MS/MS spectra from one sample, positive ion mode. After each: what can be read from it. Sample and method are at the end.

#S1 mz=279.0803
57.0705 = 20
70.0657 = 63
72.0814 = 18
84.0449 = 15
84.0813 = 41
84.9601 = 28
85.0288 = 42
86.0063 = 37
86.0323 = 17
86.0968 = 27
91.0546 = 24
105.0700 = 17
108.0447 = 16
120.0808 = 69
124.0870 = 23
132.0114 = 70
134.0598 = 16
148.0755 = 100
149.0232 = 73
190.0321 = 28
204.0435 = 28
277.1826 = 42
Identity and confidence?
[M+H]+ of C13H14N2O3S; best candidate, uncertain: O=C(O)C1CSC(Cc2c[nH]c3ccc(O)cc23)N1. Class: Carboxylic acids and derivatives. A better scan would help confirm this. RT = 1.4 min.
Annotated peaks: m/z 190.0321 C10H8NOS+ (loss of C3H7NO2) | m/z 149.0232 C8H5O3+ (loss of C5H10N2S) | m/z 148.0755 C9H10NO+ (loss of C4H5NO2S) | m/z 134.0598 C8H8NO+ (loss of C5H7NO2S) | m/z 132.0114 C4H6NO2S+ (loss of C9H9NO) | m/z 120.0808 C8H10N+ (loss of C5H5NO3S) | m/z 108.0447 C6H6NO+ (loss of C7H9NO2S) | m/z 105.0700 C8H9+ (loss of C5H6N2O3S) | m/z 91.0546 C7H7+ (loss of C6H8N2O3S) | m/z 86.0063 C3H4NS+ (loss of C10H11NO3) | m/z 85.0288 C4H5O2+ (loss of C9H10N2OS) | m/z 84.0813 C5H10N+ (loss of C8H5NO3S) | m/z 84.0449 C4H6NO+ (loss of C9H9NO2S) | m/z 72.0814 C4H10N+ | m/z 70.0657 C4H8N+ | m/z 57.0705 C4H9+
Structure candidates for C13H14N2O3S [M+H]+, most likely first: O=C(O)C1CSC(Cc2c[nH]c3ccc(O)cc23)N1 64% | not listed 36%

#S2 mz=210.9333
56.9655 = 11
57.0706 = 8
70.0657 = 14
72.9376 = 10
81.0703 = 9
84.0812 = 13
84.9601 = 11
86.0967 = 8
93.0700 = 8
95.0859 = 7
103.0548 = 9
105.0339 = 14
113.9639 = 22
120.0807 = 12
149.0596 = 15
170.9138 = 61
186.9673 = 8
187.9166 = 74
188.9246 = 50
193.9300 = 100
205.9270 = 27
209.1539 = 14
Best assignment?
Not annotated. RT = 1.4 min

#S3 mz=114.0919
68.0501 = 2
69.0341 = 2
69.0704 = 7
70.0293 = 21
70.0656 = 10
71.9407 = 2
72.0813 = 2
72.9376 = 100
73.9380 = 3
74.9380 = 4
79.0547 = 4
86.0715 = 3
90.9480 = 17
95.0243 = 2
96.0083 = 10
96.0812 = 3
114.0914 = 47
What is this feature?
Ion C6H12NO+, likely [M+H]+ of C6H11NO; structure open. RT = 1.4 min

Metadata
Instrument: Q Exactive Plus
Study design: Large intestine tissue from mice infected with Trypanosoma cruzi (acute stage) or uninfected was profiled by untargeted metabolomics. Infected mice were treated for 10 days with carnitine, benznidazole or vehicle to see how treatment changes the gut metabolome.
Method: C8 reverse phase, positive mode ddMS2, Q Exactive Plus
Run type: pooled QC
Dataset: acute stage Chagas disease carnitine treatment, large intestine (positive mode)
